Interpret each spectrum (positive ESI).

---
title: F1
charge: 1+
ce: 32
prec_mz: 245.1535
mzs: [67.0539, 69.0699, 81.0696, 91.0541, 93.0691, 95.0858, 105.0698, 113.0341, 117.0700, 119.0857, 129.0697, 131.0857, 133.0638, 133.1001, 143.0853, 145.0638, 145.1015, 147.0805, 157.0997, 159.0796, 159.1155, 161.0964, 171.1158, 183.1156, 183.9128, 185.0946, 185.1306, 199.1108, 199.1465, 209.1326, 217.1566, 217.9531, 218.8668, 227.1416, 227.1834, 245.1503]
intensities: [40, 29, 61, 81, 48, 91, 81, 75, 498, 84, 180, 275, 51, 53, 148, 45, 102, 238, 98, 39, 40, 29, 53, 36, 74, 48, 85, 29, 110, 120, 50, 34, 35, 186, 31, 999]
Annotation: Ranked ion formulas (unconfirmed): C16H21O2+ (score 0.92, explains 66%). If C16H21O2+: fragments: 209.1326 C16H17+, 161.0964 C11H13O+, 159.0796 C11H11O+, 147.0805 C10H11O+, 145.1015 C11H13+, 143.0853 C11H11+, 131.0857 C10H11+, 129.0697 C10H9+, 119.0857 C9H11+, 117.0700 C9H9+, 105.0698 C8H9+, 95.0858 C7H11+, 93.0691 C7H9+, 91.0541 C7H7+, 81.0696 C6H9+, 69.0699 C5H9+, 67.0539 C5H7+. Neutral losses: 2 H2O to 209.1326. Retention 650 s.

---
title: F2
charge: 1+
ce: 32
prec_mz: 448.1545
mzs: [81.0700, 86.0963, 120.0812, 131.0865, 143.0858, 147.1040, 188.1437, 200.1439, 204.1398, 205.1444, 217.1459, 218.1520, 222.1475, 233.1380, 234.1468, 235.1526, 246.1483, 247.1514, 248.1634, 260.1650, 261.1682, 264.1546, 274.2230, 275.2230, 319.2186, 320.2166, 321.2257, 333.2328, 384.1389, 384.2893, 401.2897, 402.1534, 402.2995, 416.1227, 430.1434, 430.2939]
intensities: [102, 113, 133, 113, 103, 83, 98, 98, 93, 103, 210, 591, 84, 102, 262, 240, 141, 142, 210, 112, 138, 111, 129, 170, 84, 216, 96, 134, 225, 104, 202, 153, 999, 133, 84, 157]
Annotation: Low-mass fragments fit 143.0858 C11H11+, 120.0812 C8H10N+, 86.0963 C5H12N+, 81.0700 C6H9+. The spectrum may be mixed. Retention 650 s.

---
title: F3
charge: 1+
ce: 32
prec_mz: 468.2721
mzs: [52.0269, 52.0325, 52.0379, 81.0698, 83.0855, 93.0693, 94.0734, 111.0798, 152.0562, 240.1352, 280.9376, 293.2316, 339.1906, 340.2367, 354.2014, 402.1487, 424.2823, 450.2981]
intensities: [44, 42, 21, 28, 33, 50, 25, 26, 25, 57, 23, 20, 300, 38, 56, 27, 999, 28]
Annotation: Ion formula probably C26H39NNaO5+. Another ion of the same compound would help confirm this. Retention 650 s.
Peaks:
m/z 424.2823 C25H39NNaO3+ (CO2 lost)
m/z 240.1352 C14H19NNaO+
m/z 93.0693 C7H9+

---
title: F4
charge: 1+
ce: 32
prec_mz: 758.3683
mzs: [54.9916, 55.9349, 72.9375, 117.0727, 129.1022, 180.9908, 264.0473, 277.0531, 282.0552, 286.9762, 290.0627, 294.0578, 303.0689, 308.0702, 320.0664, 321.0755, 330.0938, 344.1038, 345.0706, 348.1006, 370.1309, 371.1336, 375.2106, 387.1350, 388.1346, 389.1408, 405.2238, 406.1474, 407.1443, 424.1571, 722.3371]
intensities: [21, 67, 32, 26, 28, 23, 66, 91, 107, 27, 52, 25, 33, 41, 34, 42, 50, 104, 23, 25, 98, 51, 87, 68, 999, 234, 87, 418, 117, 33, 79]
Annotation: Ranked ion formulas (unconfirmed): C33H57N3NaO15+ (score 0.19, explains 92%). Retention 651 s.

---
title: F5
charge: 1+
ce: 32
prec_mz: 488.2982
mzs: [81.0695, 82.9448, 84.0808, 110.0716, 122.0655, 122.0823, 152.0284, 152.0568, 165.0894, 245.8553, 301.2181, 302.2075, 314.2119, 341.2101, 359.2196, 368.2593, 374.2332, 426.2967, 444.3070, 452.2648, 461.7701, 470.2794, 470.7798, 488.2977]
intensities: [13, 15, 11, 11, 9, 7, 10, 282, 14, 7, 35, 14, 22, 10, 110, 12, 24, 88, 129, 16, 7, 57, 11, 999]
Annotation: Ion formula C26H43NNaO6+; adduct and structure open. Another ion of the same compound would help confirm this. Retention 651 s.

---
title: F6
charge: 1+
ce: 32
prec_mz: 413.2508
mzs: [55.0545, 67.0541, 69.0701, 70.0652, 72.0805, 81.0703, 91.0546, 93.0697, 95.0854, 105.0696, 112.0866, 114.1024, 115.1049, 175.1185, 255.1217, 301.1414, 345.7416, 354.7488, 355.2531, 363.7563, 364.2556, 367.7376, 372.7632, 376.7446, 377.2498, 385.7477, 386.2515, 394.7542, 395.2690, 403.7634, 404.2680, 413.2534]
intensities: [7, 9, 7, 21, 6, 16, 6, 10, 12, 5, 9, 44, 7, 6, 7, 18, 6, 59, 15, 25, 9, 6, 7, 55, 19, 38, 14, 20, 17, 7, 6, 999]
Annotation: Low-mass fragments fit 114.1024 C5H12N3+, 112.0866 C5H10N3+, 105.0696 C8H9+, 95.0854 C7H11+, 93.0697 C7H9+, 91.0546 C7H7+, 81.0703 C6H9+, 72.0805 C4H10N+, 70.0652 C4H8N+, 69.0701 C5H9+, 67.0541 C5H7+, 55.0545 C4H7+. Retention 653 s.

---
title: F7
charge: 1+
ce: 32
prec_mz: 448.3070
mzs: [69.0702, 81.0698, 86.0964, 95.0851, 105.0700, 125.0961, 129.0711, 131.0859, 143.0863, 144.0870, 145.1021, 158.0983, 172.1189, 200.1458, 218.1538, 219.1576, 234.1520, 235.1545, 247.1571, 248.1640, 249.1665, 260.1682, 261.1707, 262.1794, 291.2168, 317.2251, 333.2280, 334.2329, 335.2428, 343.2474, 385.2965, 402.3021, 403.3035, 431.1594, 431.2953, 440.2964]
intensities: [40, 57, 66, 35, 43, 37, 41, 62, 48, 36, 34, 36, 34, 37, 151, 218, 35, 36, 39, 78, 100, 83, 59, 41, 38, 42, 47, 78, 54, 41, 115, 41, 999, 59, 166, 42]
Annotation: Low-mass fragments fit 131.0859 C10H11+, 86.0964 C5H12N+, 81.0698 C6H9+. Retention 654 s.

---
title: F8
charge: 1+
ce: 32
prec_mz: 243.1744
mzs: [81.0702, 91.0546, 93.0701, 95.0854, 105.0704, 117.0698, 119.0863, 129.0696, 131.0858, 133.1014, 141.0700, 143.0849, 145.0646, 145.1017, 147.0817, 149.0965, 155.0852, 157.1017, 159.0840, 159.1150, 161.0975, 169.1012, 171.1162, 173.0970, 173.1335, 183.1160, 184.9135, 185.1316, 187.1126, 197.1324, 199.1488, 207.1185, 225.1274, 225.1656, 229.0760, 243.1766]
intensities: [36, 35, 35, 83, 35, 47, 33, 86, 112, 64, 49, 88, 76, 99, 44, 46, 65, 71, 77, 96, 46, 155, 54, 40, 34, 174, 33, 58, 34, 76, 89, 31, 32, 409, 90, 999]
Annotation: Neutral losses: C2H6O to 197.1324. Low-mass fragments fit 169.1012 C13H13+, 157.1017 C12H13+, 155.0852 C12H11+, 149.0965 C10H13O+, 145.1017 C11H13+, 141.0700 C11H9+, 133.1014 C10H13+, 131.0858 C10H11+, 129.0696 C10H9+, 117.0698 C9H9+, 105.0704 C8H9+, 95.0854 C7H11+, 93.0701 C7H9+, 91.0546 C7H7+, 81.0702 C6H9+. Retention 654 s.

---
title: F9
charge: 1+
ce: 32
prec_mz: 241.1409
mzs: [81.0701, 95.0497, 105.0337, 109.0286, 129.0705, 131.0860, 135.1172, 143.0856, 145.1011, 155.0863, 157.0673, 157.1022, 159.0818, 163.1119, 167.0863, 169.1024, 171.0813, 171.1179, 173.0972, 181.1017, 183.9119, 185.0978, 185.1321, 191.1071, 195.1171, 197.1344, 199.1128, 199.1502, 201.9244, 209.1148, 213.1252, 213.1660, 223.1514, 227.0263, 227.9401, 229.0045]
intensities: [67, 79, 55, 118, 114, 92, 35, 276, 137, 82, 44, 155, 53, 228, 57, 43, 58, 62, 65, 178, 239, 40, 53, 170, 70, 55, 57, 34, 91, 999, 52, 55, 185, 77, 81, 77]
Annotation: Ion formula probably C11H22NaO4+. A better scan would help confirm this. Retention 654 s.

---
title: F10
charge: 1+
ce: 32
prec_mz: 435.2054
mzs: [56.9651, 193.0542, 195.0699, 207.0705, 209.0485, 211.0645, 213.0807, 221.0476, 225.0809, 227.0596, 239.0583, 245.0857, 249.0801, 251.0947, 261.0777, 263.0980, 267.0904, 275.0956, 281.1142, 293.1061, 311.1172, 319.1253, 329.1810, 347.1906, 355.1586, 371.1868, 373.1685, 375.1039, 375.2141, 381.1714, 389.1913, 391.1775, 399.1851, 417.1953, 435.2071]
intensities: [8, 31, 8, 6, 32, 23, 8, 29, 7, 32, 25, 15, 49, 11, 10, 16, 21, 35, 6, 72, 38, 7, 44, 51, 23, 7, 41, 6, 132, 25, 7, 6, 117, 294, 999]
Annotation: Neutral losses: H2O to 417.1953, 2 H2O to 399.1851. Retention 657 s.

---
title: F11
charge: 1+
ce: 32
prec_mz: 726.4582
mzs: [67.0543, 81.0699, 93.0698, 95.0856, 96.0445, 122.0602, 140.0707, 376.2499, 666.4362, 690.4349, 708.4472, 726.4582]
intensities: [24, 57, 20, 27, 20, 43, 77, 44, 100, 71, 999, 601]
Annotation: Likely formula C42H63NO9 ([M+H]+, ion C42H64NO9+). Likely class: Azepines. Retention 657 s.
Peaks:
m/z 726.4582 C42H64NO9+ (precursor)
m/z 708.4472 C42H62NO8+ (H2O lost)
m/z 690.4349 C42H60NO7+ (2 H2O lost)
m/z 666.4362 C40H60NO7+ (C2H4O2 lost)
m/z 376.2499 C22H34NO4+
m/z 140.0707 C7H10NO2+
m/z 122.0602 C7H8NO+
m/z 81.0699 C6H9+

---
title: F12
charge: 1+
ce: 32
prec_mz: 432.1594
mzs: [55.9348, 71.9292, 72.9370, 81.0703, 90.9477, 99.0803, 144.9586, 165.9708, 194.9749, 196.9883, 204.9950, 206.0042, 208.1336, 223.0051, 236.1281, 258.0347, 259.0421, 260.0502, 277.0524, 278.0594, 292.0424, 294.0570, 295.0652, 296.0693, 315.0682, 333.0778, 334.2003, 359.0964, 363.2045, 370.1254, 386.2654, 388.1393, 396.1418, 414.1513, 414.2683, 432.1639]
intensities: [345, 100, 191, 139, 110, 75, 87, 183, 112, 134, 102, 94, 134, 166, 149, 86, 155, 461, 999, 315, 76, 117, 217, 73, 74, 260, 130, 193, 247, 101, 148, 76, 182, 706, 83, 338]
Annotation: Low-mass fragments fit 99.0803 C6H11O+, 81.0703 C6H9+. Retention 657 s.

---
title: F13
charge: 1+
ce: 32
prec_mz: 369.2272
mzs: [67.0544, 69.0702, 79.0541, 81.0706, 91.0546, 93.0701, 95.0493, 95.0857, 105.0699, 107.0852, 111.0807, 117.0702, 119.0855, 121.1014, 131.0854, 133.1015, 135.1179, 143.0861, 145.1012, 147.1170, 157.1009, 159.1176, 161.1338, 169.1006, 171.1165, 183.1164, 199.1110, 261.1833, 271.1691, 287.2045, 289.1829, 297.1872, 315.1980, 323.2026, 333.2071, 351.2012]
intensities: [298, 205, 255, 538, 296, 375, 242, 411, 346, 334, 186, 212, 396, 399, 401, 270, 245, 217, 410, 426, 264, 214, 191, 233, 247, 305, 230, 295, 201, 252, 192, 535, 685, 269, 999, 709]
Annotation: Likely formula C20H32O6 ([M+H]+, ion C20H33O6+). Retention 657 s.
Peaks:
m/z 333.2071 C20H29O4+ (2 H2O lost)
m/z 271.1691 C18H23O2+ (C2H10O4 lost)
m/z 199.1110 C14H15O+
m/z 183.1164 C14H15+
m/z 171.1165 C13H15+
m/z 169.1006 C13H13+
m/z 159.1176 C12H15+
m/z 157.1009 C12H13+
m/z 147.1170 C11H15+
m/z 145.1012 C11H13+
m/z 143.0861 C11H11+
m/z 135.1179 C10H15+
m/z 133.1015 C10H13+
m/z 131.0854 C10H11+
m/z 121.1014 C9H13+
m/z 119.0855 C9H11+
m/z 117.0702 C9H9+
m/z 111.0807 C7H11O+
m/z 107.0852 C8H11+
m/z 105.0699 C8H9+
m/z 95.0857 C7H11+
m/z 95.0493 C6H7O+
m/z 93.0701 C7H9+
m/z 91.0546 C7H7+
m/z 81.0706 C6H9+
m/z 79.0541 C6H7+
m/z 69.0702 C5H9+
m/z 67.0544 C5H7+

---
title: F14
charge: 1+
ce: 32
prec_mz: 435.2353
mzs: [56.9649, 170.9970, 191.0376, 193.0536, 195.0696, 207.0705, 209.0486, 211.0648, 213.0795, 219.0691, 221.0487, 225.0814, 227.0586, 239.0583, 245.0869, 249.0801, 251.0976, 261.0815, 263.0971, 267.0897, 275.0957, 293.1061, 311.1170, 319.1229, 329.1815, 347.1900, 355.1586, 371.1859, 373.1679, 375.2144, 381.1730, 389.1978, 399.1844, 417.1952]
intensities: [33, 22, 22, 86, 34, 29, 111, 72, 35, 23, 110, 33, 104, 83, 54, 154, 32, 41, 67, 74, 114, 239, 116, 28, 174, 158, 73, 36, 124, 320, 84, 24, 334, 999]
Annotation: Ion formula probably C22H36NaO7+. Another ion of the same compound would help confirm this. The spectrum may be mixed. Retention 657 s.

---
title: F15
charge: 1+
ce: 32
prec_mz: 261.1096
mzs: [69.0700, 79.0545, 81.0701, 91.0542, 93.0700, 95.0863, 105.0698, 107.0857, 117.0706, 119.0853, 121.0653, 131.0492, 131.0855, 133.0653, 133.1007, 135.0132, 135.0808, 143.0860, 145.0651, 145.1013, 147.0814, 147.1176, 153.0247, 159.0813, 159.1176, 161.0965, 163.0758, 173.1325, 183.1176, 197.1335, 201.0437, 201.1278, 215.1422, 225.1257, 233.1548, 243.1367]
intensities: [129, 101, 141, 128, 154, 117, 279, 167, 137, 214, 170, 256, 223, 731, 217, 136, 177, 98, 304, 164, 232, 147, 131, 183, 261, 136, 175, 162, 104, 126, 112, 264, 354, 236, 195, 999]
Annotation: Low-mass fragments fit 145.1013 C11H13+, 135.0808 C9H11O+, 133.1007 C10H13+, 131.0855 C10H11+, 121.0653 C8H9O+, 119.0853 C9H11+, 107.0857 C8H11+, 105.0698 C8H9+, 93.0700 C7H9+, 91.0542 C7H7+, 81.0701 C6H9+, 79.0545 C6H7+, 69.0700 C5H9+. The spectrum may be mixed. Retention 658 s.

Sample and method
Species: Homo sapiens
MS platform: Thermo Q Exactive HF-X Orbitrap
Clinical group: low semen quality
Material: seminal plasma
Birth outcome: Not-live birth
Sample: seminal quality: LSQ; chromatography: Reversed phase; Acquity UPLC HSS T3 C18 (100 x 2.1mm, 1.8um)
Study: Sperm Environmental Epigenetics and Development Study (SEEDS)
